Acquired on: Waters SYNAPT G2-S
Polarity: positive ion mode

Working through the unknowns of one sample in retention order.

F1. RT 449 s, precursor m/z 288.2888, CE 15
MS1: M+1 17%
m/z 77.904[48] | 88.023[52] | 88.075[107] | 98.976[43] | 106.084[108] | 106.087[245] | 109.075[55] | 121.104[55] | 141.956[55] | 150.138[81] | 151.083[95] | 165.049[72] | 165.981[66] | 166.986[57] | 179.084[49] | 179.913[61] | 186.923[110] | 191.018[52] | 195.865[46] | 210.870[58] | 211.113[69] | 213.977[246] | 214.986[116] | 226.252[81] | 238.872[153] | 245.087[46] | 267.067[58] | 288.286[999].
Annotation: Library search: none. No formula scored well.

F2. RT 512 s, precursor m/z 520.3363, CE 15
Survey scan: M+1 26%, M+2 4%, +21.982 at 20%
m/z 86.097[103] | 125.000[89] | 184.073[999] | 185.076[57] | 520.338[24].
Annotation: Likely the lipid LPC 18:2 (C26H50NO7P, [M+H]+).
Peaks:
m/z 86.097 C5H12N+
m/z 125.000 C2H6O4P+
m/z 184.073 C5H15NO4P+
m/z 520.338 precursor

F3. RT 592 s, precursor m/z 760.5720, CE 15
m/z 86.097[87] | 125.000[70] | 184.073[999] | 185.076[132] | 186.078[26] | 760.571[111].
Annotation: Likely the lipid PC 34:2 (C42H80NO8P, [M+H]+). What was isolated is the M+2 isotope of that ion. The spectrum may be mixed.

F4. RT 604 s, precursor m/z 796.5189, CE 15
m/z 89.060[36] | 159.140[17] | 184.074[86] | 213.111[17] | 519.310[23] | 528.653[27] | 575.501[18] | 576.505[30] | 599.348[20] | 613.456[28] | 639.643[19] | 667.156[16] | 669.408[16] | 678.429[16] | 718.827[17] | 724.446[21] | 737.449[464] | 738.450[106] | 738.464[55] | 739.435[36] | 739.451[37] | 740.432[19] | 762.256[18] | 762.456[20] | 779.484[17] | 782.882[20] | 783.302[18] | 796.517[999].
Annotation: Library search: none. No formula scored well. Precursor loses C3H9N to 737.449. The spectrum may be mixed.

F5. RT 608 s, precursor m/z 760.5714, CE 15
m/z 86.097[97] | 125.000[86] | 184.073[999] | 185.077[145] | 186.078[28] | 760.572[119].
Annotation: Likely the lipid PC 34:2 (C42H80NO8P, [M+H]+). What was isolated is the M+2 isotope of that ion. The spectrum may be mixed.

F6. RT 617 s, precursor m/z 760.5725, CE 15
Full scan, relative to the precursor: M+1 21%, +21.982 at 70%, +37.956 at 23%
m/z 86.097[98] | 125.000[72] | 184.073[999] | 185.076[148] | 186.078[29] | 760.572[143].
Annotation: [M+H]+ of PC 34:2, C42H80NO8P. What was isolated is the M+2 isotope of that ion.

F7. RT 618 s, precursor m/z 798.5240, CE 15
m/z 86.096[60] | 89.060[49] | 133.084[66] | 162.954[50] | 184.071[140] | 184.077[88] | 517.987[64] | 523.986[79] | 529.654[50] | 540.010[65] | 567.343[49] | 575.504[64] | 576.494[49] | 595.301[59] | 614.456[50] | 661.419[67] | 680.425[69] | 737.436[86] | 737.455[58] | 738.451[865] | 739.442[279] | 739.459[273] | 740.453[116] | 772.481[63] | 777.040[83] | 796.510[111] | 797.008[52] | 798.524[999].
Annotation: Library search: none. No formula scored well. Precursor loses C3H9N to 739.459. The spectrum may be mixed.

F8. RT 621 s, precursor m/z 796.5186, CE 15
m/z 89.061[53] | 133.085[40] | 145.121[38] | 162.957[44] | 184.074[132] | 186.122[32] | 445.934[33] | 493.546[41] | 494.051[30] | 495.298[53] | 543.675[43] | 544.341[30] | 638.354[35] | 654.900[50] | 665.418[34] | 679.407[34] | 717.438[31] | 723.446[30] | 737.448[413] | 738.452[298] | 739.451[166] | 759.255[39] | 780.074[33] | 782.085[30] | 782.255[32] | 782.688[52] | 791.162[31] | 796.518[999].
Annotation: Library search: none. No formula scored well. Precursor loses C3H9N to 737.448. The spectrum may be mixed.

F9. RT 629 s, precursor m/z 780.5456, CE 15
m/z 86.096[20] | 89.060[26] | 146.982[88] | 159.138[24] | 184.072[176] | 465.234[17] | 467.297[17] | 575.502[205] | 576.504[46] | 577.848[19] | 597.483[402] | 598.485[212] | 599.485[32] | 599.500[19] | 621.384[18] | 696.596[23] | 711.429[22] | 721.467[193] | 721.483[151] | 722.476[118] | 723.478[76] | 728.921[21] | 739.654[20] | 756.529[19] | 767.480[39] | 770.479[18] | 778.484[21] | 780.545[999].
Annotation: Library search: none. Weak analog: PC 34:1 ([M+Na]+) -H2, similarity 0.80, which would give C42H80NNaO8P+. No formula scored well. The spectrum may be mixed.

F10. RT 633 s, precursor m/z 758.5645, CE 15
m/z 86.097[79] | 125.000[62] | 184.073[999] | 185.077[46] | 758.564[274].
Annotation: A weak lead: PC 34:2, C42H80NO8P, [M+H]+. The spectrum may be mixed.
Peaks:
m/z 86.097 C5H12N+
m/z 125.000 C2H6O4P+
m/z 184.073 C5H15NO4P+
m/z 758.564 precursor

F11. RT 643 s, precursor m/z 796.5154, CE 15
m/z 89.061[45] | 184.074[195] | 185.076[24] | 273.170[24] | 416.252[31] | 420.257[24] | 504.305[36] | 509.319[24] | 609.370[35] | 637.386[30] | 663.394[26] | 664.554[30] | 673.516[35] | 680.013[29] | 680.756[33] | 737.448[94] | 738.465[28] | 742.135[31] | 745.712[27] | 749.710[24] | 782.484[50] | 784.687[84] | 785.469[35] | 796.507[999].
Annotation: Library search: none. No formula scored well. Precursor loses C3H9N to 737.448. The spectrum may be mixed.

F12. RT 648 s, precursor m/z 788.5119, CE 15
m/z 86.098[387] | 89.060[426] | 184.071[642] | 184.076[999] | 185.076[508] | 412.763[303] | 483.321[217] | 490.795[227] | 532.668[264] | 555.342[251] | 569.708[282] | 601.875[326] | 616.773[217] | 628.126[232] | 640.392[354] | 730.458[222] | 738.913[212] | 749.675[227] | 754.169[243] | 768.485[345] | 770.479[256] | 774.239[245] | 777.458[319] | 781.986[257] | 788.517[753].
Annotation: Best ion formula, uncertain: C43H76NNaO8P+. This ion alone may not settle the call. The spectrum may be mixed.

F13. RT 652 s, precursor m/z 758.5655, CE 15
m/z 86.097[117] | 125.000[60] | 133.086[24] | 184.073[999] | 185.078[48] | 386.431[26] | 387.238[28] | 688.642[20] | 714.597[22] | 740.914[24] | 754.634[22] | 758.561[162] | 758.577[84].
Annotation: [M+H]+ of PC 34:2, C42H80NO8P. This scan alone may not settle the call. The spectrum may be mixed.
Peaks:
m/z 86.097 C5H12N+
m/z 125.000 C2H6O4P+
m/z 184.073 C5H15NO4P+
m/z 758.577 precursor

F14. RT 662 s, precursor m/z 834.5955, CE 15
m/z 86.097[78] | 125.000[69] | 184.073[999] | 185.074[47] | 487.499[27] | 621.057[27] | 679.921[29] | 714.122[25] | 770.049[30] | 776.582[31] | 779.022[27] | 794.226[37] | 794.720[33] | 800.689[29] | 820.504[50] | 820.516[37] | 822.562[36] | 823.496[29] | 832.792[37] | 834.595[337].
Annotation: [M+H]+ of PC 40:6, C48H84NO8P. This scan alone may not settle the call. The spectrum may be mixed.
Peaks:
m/z 86.097 C5H12N+
m/z 125.000 C2H6O4P+
m/z 184.073 C5H15NO4P+
m/z 834.595 precursor

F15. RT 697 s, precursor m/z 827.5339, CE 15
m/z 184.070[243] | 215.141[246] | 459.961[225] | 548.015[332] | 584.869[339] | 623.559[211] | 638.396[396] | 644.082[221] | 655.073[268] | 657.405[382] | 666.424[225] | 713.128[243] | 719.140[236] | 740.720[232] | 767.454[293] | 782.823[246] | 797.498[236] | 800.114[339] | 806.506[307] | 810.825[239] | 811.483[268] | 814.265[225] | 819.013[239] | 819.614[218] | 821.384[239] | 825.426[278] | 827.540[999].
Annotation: Best ion formula, uncertain: C46H78NNaO8P+. What was isolated is the M+1 isotope of that ion. The spectrum may be mixed.

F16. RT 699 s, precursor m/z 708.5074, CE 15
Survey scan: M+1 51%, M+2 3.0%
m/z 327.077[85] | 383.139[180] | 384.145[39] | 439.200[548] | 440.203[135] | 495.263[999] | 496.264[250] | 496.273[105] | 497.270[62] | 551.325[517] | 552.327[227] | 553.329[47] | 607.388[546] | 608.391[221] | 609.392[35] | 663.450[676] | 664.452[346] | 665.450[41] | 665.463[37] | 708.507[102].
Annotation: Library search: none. Candidate ion formulas, none certain: C37H76NO7P2+ (score 0.35, explains 86%).

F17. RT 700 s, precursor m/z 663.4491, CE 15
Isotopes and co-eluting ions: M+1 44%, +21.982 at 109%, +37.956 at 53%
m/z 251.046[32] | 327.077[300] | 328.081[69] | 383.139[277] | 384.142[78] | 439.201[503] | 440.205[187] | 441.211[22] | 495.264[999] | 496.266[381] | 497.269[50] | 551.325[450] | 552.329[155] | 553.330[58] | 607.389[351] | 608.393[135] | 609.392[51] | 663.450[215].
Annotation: Composition C42H64O4P+; not identified further. This scan alone may not settle the call.

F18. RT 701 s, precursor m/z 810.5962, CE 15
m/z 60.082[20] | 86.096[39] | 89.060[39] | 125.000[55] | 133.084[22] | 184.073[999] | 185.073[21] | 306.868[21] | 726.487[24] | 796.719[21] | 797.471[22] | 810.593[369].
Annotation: Likely formula C46H84NO8P ([M+H]+, ion C46H85NO8P+). This scan alone may not settle the call. The spectrum may be mixed.
Peaks:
m/z 125.000 C2H6O4P+
m/z 184.073 C5H15NO4P+

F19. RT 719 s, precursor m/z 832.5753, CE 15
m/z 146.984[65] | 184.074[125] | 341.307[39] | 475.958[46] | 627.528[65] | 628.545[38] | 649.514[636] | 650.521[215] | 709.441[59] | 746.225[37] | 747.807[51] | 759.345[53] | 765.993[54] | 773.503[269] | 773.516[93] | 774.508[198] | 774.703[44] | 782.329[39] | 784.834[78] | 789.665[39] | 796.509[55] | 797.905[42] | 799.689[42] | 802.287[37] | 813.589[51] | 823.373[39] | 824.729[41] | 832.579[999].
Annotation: Best ion formula, uncertain: C46H84NNaO8P+. The spectrum may be mixed.
Peaks:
m/z 146.984 C4H4O4P+
m/z 341.307 C21H41O3+
m/z 773.516 C43H75NaO8P+ (loss of C3H9N)
m/z 774.508 C42H74NNaO8P+ (loss of C4H10)
m/z 832.579 precursor
